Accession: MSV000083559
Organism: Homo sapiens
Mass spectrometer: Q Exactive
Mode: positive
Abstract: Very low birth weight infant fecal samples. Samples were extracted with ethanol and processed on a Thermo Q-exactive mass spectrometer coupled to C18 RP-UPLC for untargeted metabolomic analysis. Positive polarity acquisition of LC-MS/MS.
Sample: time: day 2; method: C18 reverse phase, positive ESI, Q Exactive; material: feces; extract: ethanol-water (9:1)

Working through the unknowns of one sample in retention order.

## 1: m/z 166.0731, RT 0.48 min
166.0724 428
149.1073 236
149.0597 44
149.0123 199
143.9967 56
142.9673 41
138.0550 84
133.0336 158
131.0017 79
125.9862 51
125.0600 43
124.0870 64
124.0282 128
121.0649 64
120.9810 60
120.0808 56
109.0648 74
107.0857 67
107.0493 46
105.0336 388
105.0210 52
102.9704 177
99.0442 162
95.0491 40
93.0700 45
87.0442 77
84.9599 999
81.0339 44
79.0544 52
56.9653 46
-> The ion is C6H8N5O+. This scan alone may not settle the call. Much of the strong signal is not assigned to this ion.

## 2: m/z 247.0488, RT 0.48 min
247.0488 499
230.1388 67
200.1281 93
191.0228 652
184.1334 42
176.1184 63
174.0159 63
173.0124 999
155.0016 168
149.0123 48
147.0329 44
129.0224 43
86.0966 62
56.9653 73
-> Likely metal adduct ion. Confidence 0.51.

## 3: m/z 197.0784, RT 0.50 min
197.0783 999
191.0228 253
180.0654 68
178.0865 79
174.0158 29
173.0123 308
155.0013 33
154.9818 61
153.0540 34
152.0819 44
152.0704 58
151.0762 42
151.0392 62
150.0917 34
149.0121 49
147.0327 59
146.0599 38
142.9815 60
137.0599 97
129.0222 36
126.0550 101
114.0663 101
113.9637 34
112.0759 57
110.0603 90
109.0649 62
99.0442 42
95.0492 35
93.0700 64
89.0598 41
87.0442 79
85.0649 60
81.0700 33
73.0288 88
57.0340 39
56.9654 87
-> Tentative composition C8H14NaO4+. This scan alone may not settle the call.

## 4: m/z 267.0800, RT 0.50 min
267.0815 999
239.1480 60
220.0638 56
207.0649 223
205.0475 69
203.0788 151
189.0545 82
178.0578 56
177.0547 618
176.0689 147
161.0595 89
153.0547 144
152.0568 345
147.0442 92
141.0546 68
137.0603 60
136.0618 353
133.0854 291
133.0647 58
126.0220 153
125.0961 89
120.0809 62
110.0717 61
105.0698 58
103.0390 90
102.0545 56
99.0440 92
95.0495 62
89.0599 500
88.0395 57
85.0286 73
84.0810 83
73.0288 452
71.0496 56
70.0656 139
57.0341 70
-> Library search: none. Tentative formulas, best first: C12H15N2O3S+ (72% of fragment height). Low-mass fragments fit 120.0809 C8H10N+, 105.0698 C8H9+, 103.0390 C4H7O3+, 102.0545 C4H8NO2+, 95.0495 C6H7O+, 89.0599 C4H9O2+, 88.0395 C3H6NO2+, 85.0286 C4H5O2+, 84.0810 C5H10N+, 73.0288 C3H5O2+, 71.0496 C4H7O+, 70.0656 C4H8N+, 57.0341 C3H5O+. Often a marker: 89.0599 (polyethylene glycol unit), 70.0656 (proline immonium); isomers are possible.

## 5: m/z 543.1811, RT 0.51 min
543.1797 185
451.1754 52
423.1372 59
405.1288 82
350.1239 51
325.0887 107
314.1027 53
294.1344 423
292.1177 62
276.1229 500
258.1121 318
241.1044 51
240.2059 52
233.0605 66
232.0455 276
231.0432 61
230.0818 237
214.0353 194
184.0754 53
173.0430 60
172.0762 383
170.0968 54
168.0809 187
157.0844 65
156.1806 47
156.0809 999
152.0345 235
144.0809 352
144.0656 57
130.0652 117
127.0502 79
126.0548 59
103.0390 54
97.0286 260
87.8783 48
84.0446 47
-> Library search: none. Tentative formulas, best first: C23H31N2O13+ (97% of fragment height). Low-mass fragments fit 170.0968 C12H12N+, 156.0809 C11H10N+, 144.0809 C10H10N+, 144.0656 C6H10NO3+, 130.0652 C9H8N+, 127.0502 C5H7N2O2+, 103.0390 C4H7O3+.

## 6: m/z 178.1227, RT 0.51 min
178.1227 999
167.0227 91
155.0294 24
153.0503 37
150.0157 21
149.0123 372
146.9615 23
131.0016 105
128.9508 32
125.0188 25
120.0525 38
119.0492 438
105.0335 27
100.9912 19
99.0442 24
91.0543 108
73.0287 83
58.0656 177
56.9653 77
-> [M]+ of C11H16NO; a weak lead is trimethyl(phenacyl)azanium, C[N+](C)(C)CC(=O)c1ccccc1 or something close to it.

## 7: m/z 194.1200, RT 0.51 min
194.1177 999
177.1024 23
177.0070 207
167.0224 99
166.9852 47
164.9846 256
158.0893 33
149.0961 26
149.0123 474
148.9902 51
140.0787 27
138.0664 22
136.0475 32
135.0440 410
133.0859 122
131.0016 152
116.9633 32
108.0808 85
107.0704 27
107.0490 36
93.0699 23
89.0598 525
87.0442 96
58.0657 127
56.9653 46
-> Ion C11H16NO2+, likely [M+H]+ of C11H15NO2; structure open.

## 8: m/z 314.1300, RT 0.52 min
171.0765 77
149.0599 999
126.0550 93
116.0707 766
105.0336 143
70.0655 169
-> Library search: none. Formula: undetermined. Low-mass fragments fit 70.0655 C4H8N+. Often a marker: 70.0655 (proline immonium); isomers are possible.
